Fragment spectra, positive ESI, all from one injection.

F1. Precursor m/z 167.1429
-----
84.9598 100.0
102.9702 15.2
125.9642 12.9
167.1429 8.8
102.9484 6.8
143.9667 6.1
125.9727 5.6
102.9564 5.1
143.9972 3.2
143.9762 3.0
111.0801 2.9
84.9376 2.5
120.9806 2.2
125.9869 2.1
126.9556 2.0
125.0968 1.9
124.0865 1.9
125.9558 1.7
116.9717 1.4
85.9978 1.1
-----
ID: Likely inorganic or metal-containing ion. Estimated probability 0.80. It comes off at 139 s.

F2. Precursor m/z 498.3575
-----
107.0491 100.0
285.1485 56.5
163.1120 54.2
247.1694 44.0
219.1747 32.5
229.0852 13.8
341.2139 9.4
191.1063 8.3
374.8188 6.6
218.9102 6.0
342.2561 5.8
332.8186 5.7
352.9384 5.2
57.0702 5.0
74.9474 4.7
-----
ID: C31H48NO4+; most likely C31H44O4 as [M+NH4]+. No structure assigned. Estimated probability 0.88. It comes off at 171 s.
Peaks:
- 285.1485: C18H21O3+
- 247.1694: C16H23O2+
- 229.0852: C14H13O3+
- 219.1747: C15H23O+
- 191.1063: C12H15O2+
- 163.1120: C11H15O+
- 107.0491: C7H7O+
- 57.0702: C4H9+

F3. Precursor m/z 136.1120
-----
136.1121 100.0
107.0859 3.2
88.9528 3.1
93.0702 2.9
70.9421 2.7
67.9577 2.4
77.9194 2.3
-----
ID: Composition C9H14N+; not identified further. It comes off at 193 s.

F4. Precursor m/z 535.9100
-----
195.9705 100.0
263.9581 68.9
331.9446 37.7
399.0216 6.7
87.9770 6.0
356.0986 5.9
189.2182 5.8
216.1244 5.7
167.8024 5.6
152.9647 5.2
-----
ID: Likely inorganic or metal-containing ion. Estimated probability 0.80. It comes off at 341 s.

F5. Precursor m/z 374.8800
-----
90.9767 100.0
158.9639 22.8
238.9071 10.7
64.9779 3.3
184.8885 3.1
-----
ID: Likely inorganic or metal-containing ion. Estimated probability 0.80. It comes off at 355 s.

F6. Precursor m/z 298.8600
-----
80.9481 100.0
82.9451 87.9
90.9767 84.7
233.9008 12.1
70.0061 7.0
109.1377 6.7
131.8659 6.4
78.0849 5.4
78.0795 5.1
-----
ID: Likely inorganic or metal-containing ion. Estimated probability 0.80. It comes off at 358 s.

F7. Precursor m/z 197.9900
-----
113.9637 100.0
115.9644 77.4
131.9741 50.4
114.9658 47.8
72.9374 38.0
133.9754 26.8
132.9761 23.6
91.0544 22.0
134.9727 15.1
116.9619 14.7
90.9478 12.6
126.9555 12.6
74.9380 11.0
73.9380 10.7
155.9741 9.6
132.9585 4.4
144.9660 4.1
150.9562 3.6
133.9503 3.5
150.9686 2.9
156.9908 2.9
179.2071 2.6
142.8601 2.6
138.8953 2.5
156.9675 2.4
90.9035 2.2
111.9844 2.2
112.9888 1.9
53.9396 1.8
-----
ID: Likely inorganic or metal-containing ion. Estimated probability 0.80. It comes off at 390 s.

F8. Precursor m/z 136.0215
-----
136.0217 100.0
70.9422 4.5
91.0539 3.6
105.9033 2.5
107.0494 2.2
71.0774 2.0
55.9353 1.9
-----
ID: Tentative composition C7H6NS+. It comes off at 592 s.

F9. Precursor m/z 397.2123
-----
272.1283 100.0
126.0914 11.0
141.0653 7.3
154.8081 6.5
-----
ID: C23H29N2O4+; most likely C23H28N2O4 as [M+H]+. No structure assigned. Estimated probability 0.78. It comes off at 614 s.
Peaks:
- 272.1283: C16H18NO3+
- 141.0653: C6H9N2O2+
- 126.0914: C7H12NO+

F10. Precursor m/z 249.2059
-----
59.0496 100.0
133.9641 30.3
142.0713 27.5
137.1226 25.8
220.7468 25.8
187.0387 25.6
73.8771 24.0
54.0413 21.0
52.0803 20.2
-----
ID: Composition C13H29O4+; not identified further. A better scan would help confirm this. It comes off at 619 s.

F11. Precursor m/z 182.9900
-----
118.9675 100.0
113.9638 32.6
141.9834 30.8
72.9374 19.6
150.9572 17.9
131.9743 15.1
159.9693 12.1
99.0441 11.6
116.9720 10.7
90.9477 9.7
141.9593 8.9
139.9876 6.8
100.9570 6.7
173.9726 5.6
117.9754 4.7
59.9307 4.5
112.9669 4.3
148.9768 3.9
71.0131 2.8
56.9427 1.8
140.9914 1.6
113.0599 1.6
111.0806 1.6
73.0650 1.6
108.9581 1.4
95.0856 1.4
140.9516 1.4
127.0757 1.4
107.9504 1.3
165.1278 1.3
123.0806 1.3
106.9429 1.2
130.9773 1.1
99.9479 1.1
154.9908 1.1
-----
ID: Likely inorganic or metal-containing ion. Estimated probability 0.80. It comes off at 622 s.

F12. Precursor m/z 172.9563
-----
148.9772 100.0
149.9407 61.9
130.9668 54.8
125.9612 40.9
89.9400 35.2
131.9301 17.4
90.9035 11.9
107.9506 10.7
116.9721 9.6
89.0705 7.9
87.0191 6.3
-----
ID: Likely inorganic or metal-containing ion. Estimated probability 0.80. It comes off at 624 s.

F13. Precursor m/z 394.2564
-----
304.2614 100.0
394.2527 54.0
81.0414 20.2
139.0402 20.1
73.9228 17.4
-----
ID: Tentative composition C20H37NNaO5+. Estimated probability 0.59. It comes off at 632 s.
Peaks:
- 394.2527: precursor
- 304.2614: C18H35NNaO+ loss of C2H2O4

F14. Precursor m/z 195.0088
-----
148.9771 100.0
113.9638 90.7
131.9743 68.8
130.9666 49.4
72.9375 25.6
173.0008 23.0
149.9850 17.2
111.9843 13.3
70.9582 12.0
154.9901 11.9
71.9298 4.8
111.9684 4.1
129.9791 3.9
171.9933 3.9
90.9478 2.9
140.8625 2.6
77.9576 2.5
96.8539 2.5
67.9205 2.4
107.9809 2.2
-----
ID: Likely inorganic or metal-containing ion. Estimated probability 0.80. It comes off at 693 s.

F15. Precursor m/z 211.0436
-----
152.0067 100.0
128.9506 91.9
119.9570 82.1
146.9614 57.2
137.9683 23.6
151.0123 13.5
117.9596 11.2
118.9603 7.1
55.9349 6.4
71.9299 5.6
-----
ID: Likely inorganic or metal-containing ion. Estimated probability 0.80. It comes off at 703 s.

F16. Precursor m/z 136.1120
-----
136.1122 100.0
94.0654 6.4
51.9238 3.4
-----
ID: Composition C9H14N+; not identified further. A better scan would help confirm this. Estimated probability 0.98. It comes off at 803 s.
Peaks:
- 136.1122: precursor
- 94.0654: C6H8N+ loss of C3H6

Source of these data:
Mass spectrometer: Q Exactive
Run type: blank
Dataset: ONR Primary - Rat - fecal
